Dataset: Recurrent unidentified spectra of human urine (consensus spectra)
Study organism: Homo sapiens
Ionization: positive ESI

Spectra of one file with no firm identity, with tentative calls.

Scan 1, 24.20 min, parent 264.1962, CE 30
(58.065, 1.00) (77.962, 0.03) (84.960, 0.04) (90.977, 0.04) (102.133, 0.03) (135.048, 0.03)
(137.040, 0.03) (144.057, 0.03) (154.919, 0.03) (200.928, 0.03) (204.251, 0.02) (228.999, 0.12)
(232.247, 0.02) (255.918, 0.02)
[M+H]+ of C16H25NO2; best candidate, uncertain: Tramadol, COc1cccc(C2(O)CCCCC2CN(C)C)c1. Estimated probability 0.57.
Chance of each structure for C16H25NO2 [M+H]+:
0.57 Tramadol, COc1cccc(C2(O)CCCCC2CN(C)C)c1
0.11 Desvenlafaxine, CN(C)CC(c1ccc(O)cc1)C1(O)CCCCC1
0.03 CC1CCC(CN(C)C)C(O)(c2cccc(O)c2)C1
0.29 other
Peak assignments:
58.065: C3H8N+

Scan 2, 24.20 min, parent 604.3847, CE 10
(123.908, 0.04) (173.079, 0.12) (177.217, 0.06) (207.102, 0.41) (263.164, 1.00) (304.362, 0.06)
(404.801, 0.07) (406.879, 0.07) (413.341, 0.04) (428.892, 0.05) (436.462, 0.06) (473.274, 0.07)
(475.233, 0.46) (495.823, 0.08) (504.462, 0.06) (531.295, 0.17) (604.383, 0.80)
[M+NH4]+ of C34H50O8; best candidate, uncertain: Cc1cc(CCC(=O)OCCOCCOCCOC(=O)CCc2cc(C)c(O)c(C(C)(C)C)c2)cc(C(C)(C)C)c1O. Estimated probability 0.62.
Chance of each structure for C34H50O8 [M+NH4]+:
0.62 Cc1cc(CCC(=O)OCCOCCOCCOC(=O)CCc2cc(C)c(O)c(C(C)(C)C)c2)cc(C(C)(C)C)c1O
0.03 Cc1cc(C(C)(C)C)c(O)c(C)c1CC(=O)OCCOCCOCCOC(=O)Cc1c(C)cc(C(C)(C)C)c(O)c1C
0.35 other
Peak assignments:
207.102: C12H15O3+
263.164: C16H23O3+
475.233: C26H35O8+
531.295: C30H43O8+
604.383: C34H54NO8+ precursor

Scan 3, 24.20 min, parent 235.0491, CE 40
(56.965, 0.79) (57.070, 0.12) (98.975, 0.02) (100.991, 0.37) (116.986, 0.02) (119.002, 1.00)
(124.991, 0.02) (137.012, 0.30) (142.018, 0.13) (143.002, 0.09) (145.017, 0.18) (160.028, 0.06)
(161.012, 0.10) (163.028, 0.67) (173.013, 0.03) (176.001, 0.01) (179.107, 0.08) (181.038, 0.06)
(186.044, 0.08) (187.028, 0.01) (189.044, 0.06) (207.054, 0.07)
Probably not a sample metabolite as such: calcium adduct ion, CaC7H15O6+. Estimated probability 0.70.

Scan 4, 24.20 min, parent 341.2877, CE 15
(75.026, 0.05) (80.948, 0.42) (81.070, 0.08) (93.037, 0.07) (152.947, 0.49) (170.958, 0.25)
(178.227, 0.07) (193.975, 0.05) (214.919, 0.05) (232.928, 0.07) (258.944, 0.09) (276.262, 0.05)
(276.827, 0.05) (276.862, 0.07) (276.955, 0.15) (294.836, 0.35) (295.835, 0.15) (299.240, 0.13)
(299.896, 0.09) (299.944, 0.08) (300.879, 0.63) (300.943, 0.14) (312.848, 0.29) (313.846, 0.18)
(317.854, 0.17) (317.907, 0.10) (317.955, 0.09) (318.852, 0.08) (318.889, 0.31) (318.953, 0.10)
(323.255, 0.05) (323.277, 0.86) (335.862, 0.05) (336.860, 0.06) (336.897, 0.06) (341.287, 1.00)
Precursor loses H2O to 323.277, C3H6 to 299.240. Fragments with one fitting formula: 81.070 C6H9+. No formula scored well. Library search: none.

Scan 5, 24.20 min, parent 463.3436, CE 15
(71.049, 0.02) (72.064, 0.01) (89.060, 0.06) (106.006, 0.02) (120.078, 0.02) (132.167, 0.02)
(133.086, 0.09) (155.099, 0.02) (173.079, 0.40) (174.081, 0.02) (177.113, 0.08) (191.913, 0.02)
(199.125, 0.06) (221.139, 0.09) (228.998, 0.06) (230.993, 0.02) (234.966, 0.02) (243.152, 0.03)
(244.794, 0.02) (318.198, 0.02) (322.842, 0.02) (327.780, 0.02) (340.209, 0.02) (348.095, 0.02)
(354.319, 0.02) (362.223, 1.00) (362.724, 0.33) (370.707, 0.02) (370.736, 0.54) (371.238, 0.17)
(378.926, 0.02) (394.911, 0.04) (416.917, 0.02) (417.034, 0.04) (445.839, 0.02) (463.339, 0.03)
Fragments with one fitting formula: 133.086 C6H13O3+, 89.060 C4H9O2+. No formula scored well. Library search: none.

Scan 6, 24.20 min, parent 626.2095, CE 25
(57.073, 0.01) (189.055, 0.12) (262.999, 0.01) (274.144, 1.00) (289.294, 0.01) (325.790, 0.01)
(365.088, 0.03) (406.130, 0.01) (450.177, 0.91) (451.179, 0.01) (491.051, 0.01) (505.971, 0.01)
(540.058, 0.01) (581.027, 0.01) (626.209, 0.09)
Ion C28H36NO15+, likely [M+H]+ of C28H35NO15; structure open. Estimated probability 0.78.
Peak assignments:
189.055: C11H9O3+
274.144: C16H20NO3+
450.177: C22H28NO9+
626.209: C28H36NO15+ precursor

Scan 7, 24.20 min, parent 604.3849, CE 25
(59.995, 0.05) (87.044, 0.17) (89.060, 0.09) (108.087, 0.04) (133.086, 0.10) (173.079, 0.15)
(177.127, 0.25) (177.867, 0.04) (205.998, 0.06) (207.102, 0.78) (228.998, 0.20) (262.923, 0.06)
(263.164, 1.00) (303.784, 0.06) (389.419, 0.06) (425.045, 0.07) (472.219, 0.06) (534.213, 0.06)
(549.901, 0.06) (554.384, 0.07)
[M+NH4]+ of C34H50O8; best candidate, uncertain: Cc1cc(CCC(=O)OCCOCCOCCOC(=O)CCc2cc(C)c(O)c(C(C)(C)C)c2)cc(C(C)(C)C)c1O. Estimated probability 0.62.
Chance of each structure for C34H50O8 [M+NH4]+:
0.62 Cc1cc(CCC(=O)OCCOCCOCCOC(=O)CCc2cc(C)c(O)c(C(C)(C)C)c2)cc(C(C)(C)C)c1O
0.06 Cc1cc(O)c(C(C)(C)C)cc1CCC(=O)OCCOCCOCCOC(=O)CCc1cc(C(C)(C)C)c(O)cc1C
0.03 Cc1cc(CCC(=O)OCCOCCOCCOC(=O)CCc2cc(C)c(O)c(CC(C)C)c2)cc(CC(C)C)c1O
0.29 other
Peak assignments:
87.044: C4H7O2+
177.127: C12H17O+
207.102: C12H15O3+
228.998: C8H5O8+
263.164: C16H23O3+

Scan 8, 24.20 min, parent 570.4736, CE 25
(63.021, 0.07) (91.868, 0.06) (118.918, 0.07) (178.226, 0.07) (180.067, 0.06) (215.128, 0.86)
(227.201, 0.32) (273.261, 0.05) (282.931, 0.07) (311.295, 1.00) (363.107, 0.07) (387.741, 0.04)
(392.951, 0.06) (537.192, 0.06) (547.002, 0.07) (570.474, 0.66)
Ranked ion formulas (unconfirmed): C33H64NO6+, score 0.61. Under C33H64NO6+: assigned ions: 311.295 C20H39O2+, 227.201 C14H27O2+, 215.128 C11H19O4+. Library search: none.

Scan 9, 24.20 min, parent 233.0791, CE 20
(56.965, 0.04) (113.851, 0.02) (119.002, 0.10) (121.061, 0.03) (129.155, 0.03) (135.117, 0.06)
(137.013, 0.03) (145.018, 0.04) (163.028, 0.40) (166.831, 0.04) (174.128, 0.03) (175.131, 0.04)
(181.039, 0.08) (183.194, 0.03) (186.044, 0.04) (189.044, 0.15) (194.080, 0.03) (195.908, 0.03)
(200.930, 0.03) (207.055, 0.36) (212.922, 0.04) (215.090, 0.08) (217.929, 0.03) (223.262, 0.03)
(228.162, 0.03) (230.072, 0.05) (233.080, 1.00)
No formula scored well. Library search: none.

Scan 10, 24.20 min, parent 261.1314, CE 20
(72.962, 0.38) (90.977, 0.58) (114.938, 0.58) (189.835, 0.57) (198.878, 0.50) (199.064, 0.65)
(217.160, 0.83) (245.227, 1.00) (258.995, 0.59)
Composition C10H22NaO6+; not identified further. Another ion of the same compound would help confirm this. Much of the strong signal is not assigned to this ion.

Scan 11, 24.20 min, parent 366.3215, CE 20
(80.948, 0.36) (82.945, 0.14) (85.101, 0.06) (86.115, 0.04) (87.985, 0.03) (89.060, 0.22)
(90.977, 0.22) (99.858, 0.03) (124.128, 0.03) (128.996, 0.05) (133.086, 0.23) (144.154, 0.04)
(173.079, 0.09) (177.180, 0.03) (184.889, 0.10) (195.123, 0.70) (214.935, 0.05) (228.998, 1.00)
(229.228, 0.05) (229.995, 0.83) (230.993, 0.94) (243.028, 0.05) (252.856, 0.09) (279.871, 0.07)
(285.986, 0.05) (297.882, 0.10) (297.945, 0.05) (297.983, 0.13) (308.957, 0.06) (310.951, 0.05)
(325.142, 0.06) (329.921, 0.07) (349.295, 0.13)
Precursor loses NH3 to 349.295. Fragments with one fitting formula: 133.086 C6H13O3+, 89.060 C4H9O2+, 85.101 C6H13+. Often a marker: 133.086 (polyethylene glycol unit), 89.060 (polyethylene glycol unit); isomers are possible. No formula scored well. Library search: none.

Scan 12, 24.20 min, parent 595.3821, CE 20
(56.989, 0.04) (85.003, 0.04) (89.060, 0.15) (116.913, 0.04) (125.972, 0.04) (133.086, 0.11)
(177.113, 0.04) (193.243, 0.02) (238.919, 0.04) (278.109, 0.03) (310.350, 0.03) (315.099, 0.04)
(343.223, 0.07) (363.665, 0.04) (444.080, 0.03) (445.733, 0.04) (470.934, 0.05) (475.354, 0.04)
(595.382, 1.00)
Fragments with one fitting formula: 133.086 C6H13O3+, 89.060 C4H9O2+. Often a marker: 133.086 (polyethylene glycol unit), 89.060 (polyethylene glycol unit); isomers are possible. No formula scored well. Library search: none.

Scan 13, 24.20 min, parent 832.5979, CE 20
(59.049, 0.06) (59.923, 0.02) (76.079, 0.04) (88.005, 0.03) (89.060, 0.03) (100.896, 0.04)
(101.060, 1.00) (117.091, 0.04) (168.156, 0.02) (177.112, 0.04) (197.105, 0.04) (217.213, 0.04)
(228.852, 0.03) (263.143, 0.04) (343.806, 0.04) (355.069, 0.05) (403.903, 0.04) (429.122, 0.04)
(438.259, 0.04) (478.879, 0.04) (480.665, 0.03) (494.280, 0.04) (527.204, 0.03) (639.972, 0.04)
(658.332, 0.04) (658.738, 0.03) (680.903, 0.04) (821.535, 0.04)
Fragments with one fitting formula: 101.060 C5H9O2+, 59.049 C3H7O+. No formula scored well. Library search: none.

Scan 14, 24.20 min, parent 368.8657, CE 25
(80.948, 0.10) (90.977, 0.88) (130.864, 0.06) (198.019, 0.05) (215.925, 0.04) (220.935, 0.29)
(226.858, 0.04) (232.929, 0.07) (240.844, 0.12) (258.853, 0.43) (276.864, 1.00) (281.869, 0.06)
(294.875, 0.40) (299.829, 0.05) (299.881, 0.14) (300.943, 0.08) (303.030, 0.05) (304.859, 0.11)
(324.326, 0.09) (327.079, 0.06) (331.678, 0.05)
Reads as inorganic or metal-containing ion. Estimated probability 0.80.

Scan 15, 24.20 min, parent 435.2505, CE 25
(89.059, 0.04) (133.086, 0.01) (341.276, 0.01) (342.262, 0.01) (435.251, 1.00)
Ion C23H40KO5+, likely [M+K]+ of C23H40O5; structure open. Another ion of the same compound would help confirm this. Estimated probability 0.78.

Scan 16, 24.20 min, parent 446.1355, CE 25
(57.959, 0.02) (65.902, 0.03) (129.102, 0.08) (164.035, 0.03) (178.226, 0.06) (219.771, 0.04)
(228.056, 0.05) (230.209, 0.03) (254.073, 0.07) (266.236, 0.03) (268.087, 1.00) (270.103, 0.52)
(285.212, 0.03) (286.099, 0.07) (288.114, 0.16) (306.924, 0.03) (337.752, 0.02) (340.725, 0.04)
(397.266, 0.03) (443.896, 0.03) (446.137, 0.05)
Precursor loses C6H8O6 to 270.103. Fragments with one fitting formula: 129.102 C6H13N2O+. Ranked ion formulas (unconfirmed): C24H20N3O6+, score 0.48. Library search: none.
